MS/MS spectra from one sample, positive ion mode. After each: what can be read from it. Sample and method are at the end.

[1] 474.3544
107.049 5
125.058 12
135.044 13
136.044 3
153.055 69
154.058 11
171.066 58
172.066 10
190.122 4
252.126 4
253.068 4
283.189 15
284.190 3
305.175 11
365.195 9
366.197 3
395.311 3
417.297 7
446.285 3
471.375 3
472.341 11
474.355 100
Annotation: Tentative composition C29H48NO4+. A better scan would help confirm this. (p = 0.66). Observed at 10.4 min.

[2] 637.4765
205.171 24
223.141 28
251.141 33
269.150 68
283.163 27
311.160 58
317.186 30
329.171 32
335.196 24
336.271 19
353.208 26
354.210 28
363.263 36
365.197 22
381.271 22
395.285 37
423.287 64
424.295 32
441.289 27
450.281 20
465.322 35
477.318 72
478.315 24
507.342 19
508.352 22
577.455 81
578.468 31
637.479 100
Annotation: Precursor loses C2H4O2 to 577.455. Ion C36H65N2O7+, likely [M+H]+ of C36H64N2O7; structure open. Another ion of the same compound would help confirm this. (p = 0.73). Observed at 10.4 min.

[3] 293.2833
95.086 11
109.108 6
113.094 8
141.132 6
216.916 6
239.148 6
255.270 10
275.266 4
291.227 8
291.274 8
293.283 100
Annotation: Peaks explained: 255.270 C17H35O+, 95.086 C7H11+. Tentative composition C20H37O+. Observed at 10.4 min.

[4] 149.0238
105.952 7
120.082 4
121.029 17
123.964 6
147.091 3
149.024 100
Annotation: Precursor loses CO to 121.029. Observed at 10.4 min.

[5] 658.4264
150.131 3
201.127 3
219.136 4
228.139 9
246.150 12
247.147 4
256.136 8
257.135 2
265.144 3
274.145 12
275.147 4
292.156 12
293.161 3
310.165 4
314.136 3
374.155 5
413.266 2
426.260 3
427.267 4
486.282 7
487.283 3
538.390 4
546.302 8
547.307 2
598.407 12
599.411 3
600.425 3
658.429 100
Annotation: Precursor loses C2H4O2 to 598.407. Observed at 10.5 min.

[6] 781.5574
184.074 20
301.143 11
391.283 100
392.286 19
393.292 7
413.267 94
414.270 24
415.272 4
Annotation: The ion is C44H79NO8P+. What was isolated is the M+1 isotope of that ion. (p = 0.93). Observed at 10.5 min.

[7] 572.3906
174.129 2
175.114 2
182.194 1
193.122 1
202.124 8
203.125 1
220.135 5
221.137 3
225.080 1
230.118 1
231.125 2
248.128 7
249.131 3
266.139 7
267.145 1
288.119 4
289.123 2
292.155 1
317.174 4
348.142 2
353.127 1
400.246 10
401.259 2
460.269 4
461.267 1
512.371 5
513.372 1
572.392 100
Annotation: Precursor loses C2H4O2 to 512.371. Low-mass fragments fit 174.129 C12H16N+. Observed at 10.5 min.

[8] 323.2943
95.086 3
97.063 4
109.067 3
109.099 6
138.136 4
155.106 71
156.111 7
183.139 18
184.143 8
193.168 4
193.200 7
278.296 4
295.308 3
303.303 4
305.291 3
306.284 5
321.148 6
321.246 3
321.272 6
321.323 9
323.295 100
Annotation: Tentative composition C21H39O2+. (p = 0.73). Observed at 10.6 min.
Ranked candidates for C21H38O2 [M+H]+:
- dodecyl 2-methylocta-2,4-dienoate, CCCC=CC=C(C)C(=O)OCCCCCCCCCCCC: 7%
- 5-dodec-2-enyl-2,2-dimethyl-5-prop-2-enyl-1,3-dioxane, C=CCC1(CC=CCCCCCCCCC)COC(C)(C)OC1: 5%
- 3-Hexadecyl-5-methylfuran-2(5H)-one, CCCCCCCCCCCCCCCCC1=CC(C)OC1=O: 4%
- not listed: 84%

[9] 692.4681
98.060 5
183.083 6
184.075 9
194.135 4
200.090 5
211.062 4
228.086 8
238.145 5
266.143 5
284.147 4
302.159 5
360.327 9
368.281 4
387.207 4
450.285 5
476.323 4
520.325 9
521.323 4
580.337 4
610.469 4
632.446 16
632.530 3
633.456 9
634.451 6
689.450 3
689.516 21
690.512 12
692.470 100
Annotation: Precursor loses C2H4O2 to 632.446. Observed at 10.6 min.

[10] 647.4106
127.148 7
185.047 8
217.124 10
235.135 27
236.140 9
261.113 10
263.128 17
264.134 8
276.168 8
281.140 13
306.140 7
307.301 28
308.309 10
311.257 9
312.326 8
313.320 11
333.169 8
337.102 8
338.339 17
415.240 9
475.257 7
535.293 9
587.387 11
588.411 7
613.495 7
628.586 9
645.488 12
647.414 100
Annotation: Low-mass fragments fit 127.148 C9H19+. Observed at 10.6 min.

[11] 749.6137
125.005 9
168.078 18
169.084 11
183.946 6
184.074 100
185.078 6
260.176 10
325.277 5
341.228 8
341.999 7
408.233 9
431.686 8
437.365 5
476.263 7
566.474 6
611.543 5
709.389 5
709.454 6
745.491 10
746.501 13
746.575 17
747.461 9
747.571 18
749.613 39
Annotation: Tentatively the lipid PC O-33:1 (C41H82NO7P, [M+NH4]+). (p = 0.53). Observed at 10.7 min.

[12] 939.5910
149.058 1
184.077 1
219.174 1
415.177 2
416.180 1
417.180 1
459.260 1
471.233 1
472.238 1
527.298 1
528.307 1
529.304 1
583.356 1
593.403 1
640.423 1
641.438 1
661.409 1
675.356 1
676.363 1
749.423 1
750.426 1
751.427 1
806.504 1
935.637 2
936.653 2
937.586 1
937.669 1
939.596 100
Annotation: Tentative composition C56H84NaO10+. A better scan would help confirm this. (p = 0.82). Observed at 10.8 min.

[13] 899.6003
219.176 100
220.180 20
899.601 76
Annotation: Tentative composition C56H83O9+. Another ion of the same compound would help confirm this. (p = 0.71). Observed at 10.8 min.

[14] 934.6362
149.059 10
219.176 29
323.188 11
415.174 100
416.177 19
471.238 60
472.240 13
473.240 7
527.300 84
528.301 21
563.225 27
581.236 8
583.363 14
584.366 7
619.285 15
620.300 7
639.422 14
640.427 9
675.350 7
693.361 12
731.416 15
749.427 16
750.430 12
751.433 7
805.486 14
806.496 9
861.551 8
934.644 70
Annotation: Tentatively CC(C)(C)c1cc(CCC(=O)OCC(CO)(COC(=O)CCc2cc(C(C)(C)C)c(O)c(C(C)(C)C)c2)COC(=O)CCc2cc(C(C)(C)C)c(O)c(C(C)(C)C)c2)cc(C(C)(C)C)c1O or a related isomer (C56H84O10, [M+NH4]+). Another ion of the same compound would help confirm this. (p = 0.51). Observed at 10.8 min.

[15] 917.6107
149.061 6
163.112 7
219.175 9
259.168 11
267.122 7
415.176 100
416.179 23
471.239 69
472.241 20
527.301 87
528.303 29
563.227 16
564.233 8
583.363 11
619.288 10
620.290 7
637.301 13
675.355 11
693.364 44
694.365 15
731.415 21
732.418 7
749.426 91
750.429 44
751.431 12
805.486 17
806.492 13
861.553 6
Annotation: Peaks explained: 749.426 C44H61O10+, 527.301 C31H43O7+, 415.176 C23H27O7+. [M+H]+ of C56H84O10; best candidate, uncertain: CC(C)(C)c1cc(CCC(=O)OCC(CO)(COC(=O)CCc2cc(C(C)(C)C)c(O)c(C(C)(C)C)c2)COC(=O)CCc2cc(C(C)(C)C)c(O)c(C(C)(C)C)c2)cc(C(C)(C)C)c1O. (p = 0.66). Observed at 10.8 min.
Ranked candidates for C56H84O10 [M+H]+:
- CC(C)(C)c1cc(CCC(=O)OCC(CO)(COC(=O)CCc2cc(C(C)(C)C)c(O)c(C(C)(C)C)c2)COC(=O)CCc2cc(C(C)(C)C)c(O)c(C(C)(C)C)c2)cc(C(C)(C)C)c1O: 66%
- not listed: 34%

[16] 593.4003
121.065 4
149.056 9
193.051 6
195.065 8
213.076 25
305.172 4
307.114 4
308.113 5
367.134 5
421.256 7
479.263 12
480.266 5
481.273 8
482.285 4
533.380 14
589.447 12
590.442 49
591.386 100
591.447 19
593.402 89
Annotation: Precursor loses C2H4O2 to 533.380. Tentative composition C32H58NaO8+. Observed at 10.8 min.

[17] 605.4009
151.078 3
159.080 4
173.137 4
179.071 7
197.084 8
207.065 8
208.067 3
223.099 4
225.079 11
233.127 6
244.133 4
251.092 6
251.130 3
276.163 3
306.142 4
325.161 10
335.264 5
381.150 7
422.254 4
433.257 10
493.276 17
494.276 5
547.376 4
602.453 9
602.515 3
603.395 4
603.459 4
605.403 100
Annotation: Ion C33H58NaO8+, likely [M+Na]+ of C33H58O8; structure open. A better scan would help confirm this. (p = 0.73). Observed at 10.9 min.

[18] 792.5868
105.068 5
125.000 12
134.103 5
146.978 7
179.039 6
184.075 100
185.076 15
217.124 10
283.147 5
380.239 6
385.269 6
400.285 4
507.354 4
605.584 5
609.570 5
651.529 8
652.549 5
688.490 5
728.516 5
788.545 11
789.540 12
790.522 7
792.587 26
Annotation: Ion C46H83NO7P+, likely [M+H]+ of C46H82NO7P; structure open. (p = 0.85). Observed at 10.9 min.

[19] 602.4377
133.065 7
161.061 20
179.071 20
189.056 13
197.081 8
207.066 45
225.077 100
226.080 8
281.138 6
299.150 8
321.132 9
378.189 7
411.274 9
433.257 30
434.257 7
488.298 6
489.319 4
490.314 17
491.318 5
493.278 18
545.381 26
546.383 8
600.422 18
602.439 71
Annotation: Ranked ion formulas (unconfirmed): C36H60NO6+ (86% of fragment height). Observed at 11.0 min.

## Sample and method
Species: Tunicata
Instrument: Bruker Maxis qTOF
Preparation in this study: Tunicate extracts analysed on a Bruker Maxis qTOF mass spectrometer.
Material: tunicate extract
Setting: South Africa marine collection
Method: Bruker Maxis qTOF
Title: South African Tunicate Collection
MassIVE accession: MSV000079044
